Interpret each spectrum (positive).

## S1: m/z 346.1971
72.082; 9 / 84.043; 17 / 84.081; 15 (C5H10N+) / 85.029; 8 (C4H5O2+) / 86.098; 7 / 91.054; 11 (C7H7+) / 102.055; 9 (C4H8NO2+) / 107.048; 6 / 118.086; 8 (C5H12NO2+) / 119.049; 16 (C8H7O+) / 126.055; 17 (C6H8NO2+) / 129.099; 5 / 136.075; 100 (C8H10NO+) / 137.080; 17 / 138.090; 12 / 144.067; 7 (C6H10NO3+) / 155.119; 6 / 156.101; 12 (C8H14NO2+) / 157.096; 7 / 165.056; 10 (C9H9O3+) / 173.129; 11 (C8H17N2O2+) / 183.112; 42 (C9H15N2O2+) / 185.129; 8 (C9H17N2O2+) / 189.087; 27 (C7H13N2O4+) / 199.076; 6 (C13H11O2+) / 201.122; 55 / 215.142; 6
Result: [M+H]+ of C15H27N3O6; a weak lead is Glu-Val-Val, CC(C)C(NC(=O)C(NC(=O)C(N)CCC(=O)O)C(C)C)C(=O)O or something close to it. Elutes at 0.9 min.
Ranked candidates for C15H27N3O6 [M+H]+: 0.41 Glu-Val-Val, CC(C)C(NC(=O)C(NC(=O)C(N)CCC(=O)O)C(C)C)C(=O)O | 0.05 Val-Glu-Val, CC(C)C(N)C(=O)NC(CCC(=O)O)C(=O)NC(C(=O)O)C(C)C | 0.54 not listed

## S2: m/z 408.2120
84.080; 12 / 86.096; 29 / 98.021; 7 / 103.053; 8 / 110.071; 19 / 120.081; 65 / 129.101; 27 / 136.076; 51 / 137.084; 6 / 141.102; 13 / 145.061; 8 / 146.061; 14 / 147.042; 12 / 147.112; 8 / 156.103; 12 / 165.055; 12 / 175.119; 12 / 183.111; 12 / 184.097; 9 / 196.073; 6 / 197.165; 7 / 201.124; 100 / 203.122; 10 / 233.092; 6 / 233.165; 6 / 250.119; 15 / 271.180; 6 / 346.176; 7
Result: Low-mass fragments fit 145.061 C5H9N2O3+, 136.076 C8H10NO+, 120.081 C8H10N+, 110.071 C5H8N3+. Possible markers: 136.076 (tyrosine immonium), 120.081 (phenylalanine immonium), 110.071 (histidine immonium). Elutes at 2.5 min.

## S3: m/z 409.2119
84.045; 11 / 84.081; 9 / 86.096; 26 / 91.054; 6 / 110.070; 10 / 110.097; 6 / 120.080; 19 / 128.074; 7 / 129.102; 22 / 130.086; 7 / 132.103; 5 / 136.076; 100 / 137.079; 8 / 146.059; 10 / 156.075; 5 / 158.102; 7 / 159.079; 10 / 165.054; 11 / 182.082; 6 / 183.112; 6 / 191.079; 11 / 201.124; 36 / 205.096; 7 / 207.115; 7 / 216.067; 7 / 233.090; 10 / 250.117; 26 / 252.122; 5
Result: Low-mass fragments fit 136.076 C8H10NO+, 129.102 C6H13N2O+, 110.097 C7H12N+, 91.054 C7H7+, 86.096 C5H12N+. Possible markers: 136.076 (tyrosine immonium), 86.096 (leucine or isoleucine immonium). Elutes at 2.5 min.

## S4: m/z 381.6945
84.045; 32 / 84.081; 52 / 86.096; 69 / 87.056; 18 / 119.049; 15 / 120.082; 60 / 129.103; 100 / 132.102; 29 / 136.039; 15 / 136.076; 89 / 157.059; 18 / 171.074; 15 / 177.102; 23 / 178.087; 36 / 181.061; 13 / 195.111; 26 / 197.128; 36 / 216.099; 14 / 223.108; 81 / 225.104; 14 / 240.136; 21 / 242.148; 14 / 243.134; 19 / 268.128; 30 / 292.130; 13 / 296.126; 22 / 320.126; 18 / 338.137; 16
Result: Low-mass fragments fit 136.076 C8H10NO+, 136.039 C7H6NO2+, 132.102 C6H14NO2+, 129.103 C6H13N2O+, 86.096 C5H12N+, 84.081 C5H10N+, 84.045 C4H6NO+. Possible markers: 136.076 (tyrosine immonium), 86.096 (leucine or isoleucine immonium), 84.081 (lysine or pipecolate immonium). Elutes at 2.6 min.

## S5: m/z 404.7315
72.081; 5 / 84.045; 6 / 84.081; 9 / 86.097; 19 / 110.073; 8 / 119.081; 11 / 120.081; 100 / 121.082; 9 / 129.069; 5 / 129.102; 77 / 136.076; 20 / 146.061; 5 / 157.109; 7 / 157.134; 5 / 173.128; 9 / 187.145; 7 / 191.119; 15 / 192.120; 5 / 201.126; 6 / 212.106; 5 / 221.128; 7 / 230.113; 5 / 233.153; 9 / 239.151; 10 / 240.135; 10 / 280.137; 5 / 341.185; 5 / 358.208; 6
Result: Low-mass fragments fit 157.134 C8H17N2O+, 157.109 C6H13N4O+, 136.076 C8H10NO+, 129.102 C6H13N2O+, 120.081 C8H10N+, 86.097 C5H12N+, 84.081 C5H10N+. Possible markers: 136.076 (tyrosine immonium), 120.081 (phenylalanine immonium), 86.097 (leucine or isoleucine immonium). Elutes at 2.7 min.

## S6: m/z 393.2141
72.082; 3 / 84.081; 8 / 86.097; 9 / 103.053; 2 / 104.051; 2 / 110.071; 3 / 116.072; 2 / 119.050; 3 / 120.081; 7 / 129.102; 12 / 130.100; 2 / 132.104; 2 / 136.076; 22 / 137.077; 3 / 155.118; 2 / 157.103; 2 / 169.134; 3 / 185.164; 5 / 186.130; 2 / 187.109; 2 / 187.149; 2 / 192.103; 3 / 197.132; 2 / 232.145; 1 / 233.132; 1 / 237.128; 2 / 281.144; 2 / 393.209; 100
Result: Low-mass fragments fit 169.134 C9H17N2O+, 136.076 C8H10NO+, 120.081 C8H10N+, 86.097 C5H12N+, 84.081 C5H10N+. Possible markers: 136.076 (tyrosine immonium), 120.081 (phenylalanine immonium), 86.097 (leucine or isoleucine immonium). Elutes at 2.8 min.

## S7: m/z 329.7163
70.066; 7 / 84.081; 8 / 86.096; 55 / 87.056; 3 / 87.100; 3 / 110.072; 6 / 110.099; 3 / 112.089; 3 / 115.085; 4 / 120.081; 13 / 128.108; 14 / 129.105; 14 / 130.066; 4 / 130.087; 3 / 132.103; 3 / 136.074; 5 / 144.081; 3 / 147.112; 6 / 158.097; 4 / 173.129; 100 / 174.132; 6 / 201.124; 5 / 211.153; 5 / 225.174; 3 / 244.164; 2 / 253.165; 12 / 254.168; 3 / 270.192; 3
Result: Low-mass fragments fit 128.108 C7H14NO+, 120.081 C8H10N+, 110.072 C5H8N3+, 86.096 C5H12N+, 84.081 C5H10N+, 70.066 C4H8N+. Possible markers: 86.096 (leucine or isoleucine immonium). Elutes at 3.0 min.

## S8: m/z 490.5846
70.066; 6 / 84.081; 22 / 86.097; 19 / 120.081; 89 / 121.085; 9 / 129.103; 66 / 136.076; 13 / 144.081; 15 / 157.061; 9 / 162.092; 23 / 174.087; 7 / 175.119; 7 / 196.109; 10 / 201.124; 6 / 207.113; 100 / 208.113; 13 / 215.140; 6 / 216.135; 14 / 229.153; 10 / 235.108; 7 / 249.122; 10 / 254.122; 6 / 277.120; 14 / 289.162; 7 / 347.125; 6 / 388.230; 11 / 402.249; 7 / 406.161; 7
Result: Low-mass fragments fit 157.061 C6H9N2O3+, 144.081 C10H10N+, 136.076 C8H10NO+, 129.103 C6H13N2O+, 120.081 C8H10N+, 86.097 C5H12N+, 84.081 C5H10N+. Possible markers: 120.081 (phenylalanine immonium), 86.097 (leucine or isoleucine immonium), 84.081 (lysine or pipecolate immonium). Elutes at 3.2 min.

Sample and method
Organism: Homo sapiens
Mass spectrometer: maXis
Preparation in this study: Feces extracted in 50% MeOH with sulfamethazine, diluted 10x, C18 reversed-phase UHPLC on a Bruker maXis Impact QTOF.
Material: feces
Clinical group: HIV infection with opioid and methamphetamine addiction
Method: C18 RP-UHPLC, Bruker maXis Impact
Extract: 50% methanol
Treatment: with buffer
Dataset: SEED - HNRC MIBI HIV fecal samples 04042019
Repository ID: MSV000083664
